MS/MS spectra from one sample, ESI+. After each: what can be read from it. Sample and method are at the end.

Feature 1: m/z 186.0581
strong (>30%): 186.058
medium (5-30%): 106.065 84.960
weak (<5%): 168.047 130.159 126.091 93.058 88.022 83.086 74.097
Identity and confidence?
Tentative composition C8H12NO2S+. (p = 0.62). Observed at 6.0 min.
Peak formulas, by exact mass: 83.086: C6H11+ loss of C2HNO2S; 88.022: C3H6NS+ loss of C5H6O2; 93.058: C6H7N+•; 106.065: C7H8N+ loss of CH4O2S; 126.091: C7H12NO+ loss of COS; 168.047: C8H10NOS+ loss of H2O; 186.058: C8H12NO2S+ (precursor)

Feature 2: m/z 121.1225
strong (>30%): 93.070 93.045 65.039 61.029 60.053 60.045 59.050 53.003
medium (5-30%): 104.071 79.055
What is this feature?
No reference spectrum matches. No confident formula. Observed at 5.9 min.

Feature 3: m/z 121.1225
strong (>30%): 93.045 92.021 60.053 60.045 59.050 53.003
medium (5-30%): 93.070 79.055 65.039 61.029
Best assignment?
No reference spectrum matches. No confident formula. Observed at 6.0 min.

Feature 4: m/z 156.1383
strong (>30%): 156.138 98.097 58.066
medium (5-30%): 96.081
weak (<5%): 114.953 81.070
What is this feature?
Tentatively Triacetonamine, CC1(C)CC(=O)CC(C)(C)N1 (C9H17NO, [M+H]+). (p = 0.66). Observed at 6.0 min.
Candidates for C9H17NO [M+H]+, with the chance of each: Triacetonamine, CC1(C)CC(=O)CC(C)(C)N1, p=66%; not listed, p=34%
Peak formulas, by exact mass: 58.066: C3H8N+ loss of C6H10O; 81.070: C6H9+ loss of C3H9NO; 96.081: C6H10N+ loss of C3H8O; 98.097: C6H12N+ loss of C3H6O; 156.138: C9H18NO+ (precursor)

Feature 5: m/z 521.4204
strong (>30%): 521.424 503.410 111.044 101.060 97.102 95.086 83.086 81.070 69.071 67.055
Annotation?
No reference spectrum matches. No confident formula. Low-mass fragments fit 111.044 C6H7O2+, 101.060 C5H9O2+, 97.102 C7H13+, 95.086 C7H11+, 83.086 C6H11+, 81.070 C6H9+, 69.071 C5H9+, 67.055 C5H7+. Observed at 5.8 min.

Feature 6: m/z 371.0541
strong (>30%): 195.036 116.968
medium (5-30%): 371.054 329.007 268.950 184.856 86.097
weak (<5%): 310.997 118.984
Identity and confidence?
Likely metal adduct ion. (p = 0.78). Observed at 5.9 min.

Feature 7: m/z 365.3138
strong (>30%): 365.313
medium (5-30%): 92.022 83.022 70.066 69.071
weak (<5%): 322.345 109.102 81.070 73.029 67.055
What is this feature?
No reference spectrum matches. No confident formula. Low-mass fragments fit 109.102 C8H13+, 81.070 C6H9+, 73.029 C3H5O2+, 70.066 C4H8N+, 69.071 C5H9+. Possible markers: 70.066 (proline immonium). Observed at 5.8 min.

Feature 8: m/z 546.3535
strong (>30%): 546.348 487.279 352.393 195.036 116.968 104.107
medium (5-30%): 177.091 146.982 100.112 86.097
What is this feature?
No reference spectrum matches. No confident formula. Low-mass fragments fit 104.107 C5H14NO+, 100.112 C6H14N+, 86.097 C5H12N+. Possible markers: 104.107 (choline), 86.097 (leucine or isoleucine immonium). Observed at 5.8 min.

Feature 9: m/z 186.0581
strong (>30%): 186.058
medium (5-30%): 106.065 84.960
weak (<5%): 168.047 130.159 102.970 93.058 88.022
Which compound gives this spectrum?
Tentative composition C8H12NO2S+. (p = 0.62). Observed at 5.7 min.
Peak formulas, by exact mass: 88.022: C3H6NS+ loss of C5H6O2; 93.058: C6H7N+•; 106.065: C7H8N+ loss of CH4O2S; 168.047: C8H10NOS+ loss of H2O; 186.058: C8H12NO2S+ (precursor)

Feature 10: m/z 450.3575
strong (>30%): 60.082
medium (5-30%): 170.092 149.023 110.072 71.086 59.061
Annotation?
Tentative composition C27H48NO4+. The call may need more than this one scan. (p = 0.65). Observed at 6.0 min.
Peak formulas, by exact mass: 71.086: C5H11+; 149.023: C8H5O3+

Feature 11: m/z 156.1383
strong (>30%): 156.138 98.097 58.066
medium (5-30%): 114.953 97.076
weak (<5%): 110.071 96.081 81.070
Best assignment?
Tentatively Triacetonamine, CC1(C)CC(=O)CC(C)(C)N1 (C9H17NO, [M+H]+). (p = 0.66). Observed at 5.7 min.
Candidates for C9H17NO [M+H]+, with the chance of each: Triacetonamine, CC1(C)CC(=O)CC(C)(C)N1, p=66%; not listed, p=34%
Peak formulas, by exact mass: 58.066: C3H8N+ loss of C6H10O; 81.070: C6H9+ loss of C3H9NO; 96.081: C6H10N+ loss of C3H8O; 98.097: C6H12N+ loss of C3H6O; 156.138: C9H18NO+ (precursor)

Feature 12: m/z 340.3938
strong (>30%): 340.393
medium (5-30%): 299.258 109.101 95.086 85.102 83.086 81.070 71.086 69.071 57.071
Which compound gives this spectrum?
Tentative composition C23H50N+. This scan alone may not settle the call. (p = 0.74). Observed at 6.0 min.
Peak formulas, by exact mass: 57.071: C4H9+; 69.071: C5H9+; 71.086: C5H11+; 83.086: C6H11+; 85.102: C6H13+; 340.393: C23H50N+ (precursor)

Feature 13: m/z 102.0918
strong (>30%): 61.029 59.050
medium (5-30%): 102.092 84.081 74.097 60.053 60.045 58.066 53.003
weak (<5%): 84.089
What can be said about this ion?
Tentative composition C5H12NO+. (p = 0.90). Observed at 5.7 min.
Peak formulas, by exact mass: 58.066: C3H8N+ loss of C2H4O; 59.050: C3H7O+ loss of C2H5N; 60.045: C2H6NO+ loss of C3H6; 74.097: C4H12N+ loss of CO; 84.081: C5H10N+ loss of H2O; 102.092: C5H12NO+ (precursor)

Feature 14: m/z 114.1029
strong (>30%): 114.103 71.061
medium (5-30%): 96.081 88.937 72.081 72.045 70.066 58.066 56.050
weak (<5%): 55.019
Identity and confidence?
C5H12N3+; most likely C5H11N3 as [M+H]+. No structure assigned. (p = 0.73). Observed at 6.0 min.
Peak formulas, by exact mass: 56.050: C3H6N+ loss of C2H6N2; 58.066: C3H8N+ loss of C2H4N2; 70.066: C4H8N+ loss of CH4N2; 71.061: C3H7N2+ loss of C2H5N; 72.081: C4H10N+ loss of CH2N2; 114.103: C5H12N3+ (precursor)

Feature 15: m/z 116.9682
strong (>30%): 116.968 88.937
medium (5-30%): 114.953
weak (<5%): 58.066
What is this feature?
Likely inorganic or metal-containing ion. (p = 0.80). Observed at 5.8 min.

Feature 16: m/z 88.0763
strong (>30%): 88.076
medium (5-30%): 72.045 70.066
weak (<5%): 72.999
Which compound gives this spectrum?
C4H10NO+; most likely C4H9NO as [M+H]+. No structure assigned. (p = 0.83). Observed at 6.0 min.
Peak formulas, by exact mass: 70.066: C4H8N+ loss of H2O; 72.045: C3H6NO+ loss of CH4; 88.076: C4H10NO+ (precursor)

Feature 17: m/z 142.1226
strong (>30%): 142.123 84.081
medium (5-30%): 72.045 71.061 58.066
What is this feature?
C8H16NO+; most likely C8H15NO as [M+H]+. No structure assigned. (p = 0.72). Observed at 5.7 min.
Peak formulas, by exact mass: 58.066: C3H8N+ loss of C5H8O; 72.045: C3H6NO+ loss of C5H10; 84.081: C5H10N+ loss of C3H6O; 142.123: C8H16NO+ (precursor)

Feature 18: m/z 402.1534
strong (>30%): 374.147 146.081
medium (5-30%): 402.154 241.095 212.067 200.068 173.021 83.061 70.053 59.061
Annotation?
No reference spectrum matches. No confident formula. Low-mass fragments fit 83.061 C4H7N2+, 59.061 C2H7N2+. Observed at 5.9 min.

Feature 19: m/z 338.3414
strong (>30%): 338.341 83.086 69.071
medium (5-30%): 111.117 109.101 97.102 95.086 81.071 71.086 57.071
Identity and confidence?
Tentatively the lipid FA 22:1 amide (C22H43NO, [M+H]+). (p = 0.56). Observed at 5.9 min.
Peak formulas, by exact mass: 57.071: C4H9+; 69.071: C5H9+; 71.086: C5H11+; 81.071: C6H9+; 83.086: C6H11+; 95.086: C7H11+; 97.102: C7H13+; 109.101: C8H13+; 111.117: C8H15+; 338.341: C22H44NO+ (precursor)

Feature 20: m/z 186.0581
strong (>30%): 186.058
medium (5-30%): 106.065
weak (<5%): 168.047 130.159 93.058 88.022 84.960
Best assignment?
Tentative composition C8H12NO2S+. (p = 0.62). Observed at 5.8 min.
Peak formulas, by exact mass: 88.022: C3H6NS+ loss of C5H6O2; 93.058: C6H7N+•; 106.065: C7H8N+ loss of CH4O2S; 168.047: C8H10NOS+ loss of H2O; 186.058: C8H12NO2S+ (precursor)

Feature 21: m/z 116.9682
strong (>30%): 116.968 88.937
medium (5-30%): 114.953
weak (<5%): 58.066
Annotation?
Likely inorganic or metal-containing ion. (p = 0.80). Observed at 6.0 min.

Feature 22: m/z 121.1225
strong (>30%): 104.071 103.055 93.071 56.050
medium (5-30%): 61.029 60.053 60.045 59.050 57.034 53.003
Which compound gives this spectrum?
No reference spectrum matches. No confident formula. Observed at 5.7 min.

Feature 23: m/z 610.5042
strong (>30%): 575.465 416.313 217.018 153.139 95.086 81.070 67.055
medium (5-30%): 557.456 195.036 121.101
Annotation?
C36H68NO6+; most likely C36H64O6 as [M+NH4]+. No structure assigned. (p = 0.85). Observed at 6.0 min.
Peak formulas, by exact mass: 67.055: C5H7+; 81.070: C6H9+; 95.086: C7H11+; 121.101: C9H13+; 557.456: C36H61O4+ loss of 2 H2O + NH3

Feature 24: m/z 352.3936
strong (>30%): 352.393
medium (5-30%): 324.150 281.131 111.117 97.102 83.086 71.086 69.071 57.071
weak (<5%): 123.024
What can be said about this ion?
Tentative composition C24H50N+. (p = 0.61). Observed at 5.9 min.
Peak formulas, by exact mass: 57.071: C4H9+; 69.071: C5H9+; 71.086: C5H11+; 83.086: C6H11+; 97.102: C7H13+; 111.117: C8H15+; 352.393: C24H50N+ (precursor)

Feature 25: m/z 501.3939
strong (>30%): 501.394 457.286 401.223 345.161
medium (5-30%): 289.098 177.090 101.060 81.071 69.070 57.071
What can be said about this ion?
The ion is C32H53O4+. This scan alone may not settle the call. Some main peaks are unassigned, so the spectrum may be mixed. Observed at 6.0 min.

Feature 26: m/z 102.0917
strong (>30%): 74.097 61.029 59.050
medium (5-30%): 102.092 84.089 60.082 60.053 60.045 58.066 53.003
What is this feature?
Tentative composition C5H12NO+. (p = 0.90). Observed at 5.9 min.
Peak formulas, by exact mass: 58.066: C3H8N+ loss of C2H4O; 59.050: C3H7O+ loss of C2H5N; 60.045: C2H6NO+ loss of C3H6; 60.082: C3H10N+ loss of C2H2O; 74.097: C4H12N+ loss of CO; 102.092: C5H12NO+ (precursor)

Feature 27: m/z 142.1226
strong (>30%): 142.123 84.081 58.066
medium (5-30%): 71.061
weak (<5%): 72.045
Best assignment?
C8H16NO+; most likely C8H15NO as [M+H]+. No structure assigned. (p = 0.72). Observed at 5.8 min.
Peak formulas, by exact mass: 58.066: C3H8N+ loss of C5H8O; 72.045: C3H6NO+ loss of C5H10; 84.081: C5H10N+ loss of C3H6O; 142.123: C8H16NO+ (precursor)

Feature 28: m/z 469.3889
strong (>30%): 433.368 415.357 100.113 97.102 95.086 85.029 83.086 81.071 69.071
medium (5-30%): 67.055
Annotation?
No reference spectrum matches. No confident formula. Low-mass fragments fit 100.113 C6H14N+, 97.102 C7H13+, 95.086 C7H11+, 85.029 C4H5O2+, 83.086 C6H11+, 81.071 C6H9+. Observed at 6.0 min.

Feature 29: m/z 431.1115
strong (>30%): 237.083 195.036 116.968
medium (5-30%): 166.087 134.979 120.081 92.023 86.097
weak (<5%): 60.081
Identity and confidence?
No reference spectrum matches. No confident formula. Low-mass fragments fit 120.081 C8H10N+, 86.097 C5H12N+. Possible markers: 120.081 (phenylalanine immonium). Observed at 5.9 min.

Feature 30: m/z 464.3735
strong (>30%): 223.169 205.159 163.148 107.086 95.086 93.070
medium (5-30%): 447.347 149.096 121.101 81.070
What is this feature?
Tentative composition C28H50NO4+. (p = 0.50). Observed at 6.0 min.
Peak formulas, by exact mass: 81.070: C6H9+; 93.070: C7H9+; 95.086: C7H11+; 107.086: C8H11+; 121.101: C9H13+; 149.096: C10H13O+; 163.148: C12H19+; 205.159: C14H21O+; 447.347: C28H47O4+ loss of NH3

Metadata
Sample origin: Homo sapiens
MS platform: Q-Exactive MS
Study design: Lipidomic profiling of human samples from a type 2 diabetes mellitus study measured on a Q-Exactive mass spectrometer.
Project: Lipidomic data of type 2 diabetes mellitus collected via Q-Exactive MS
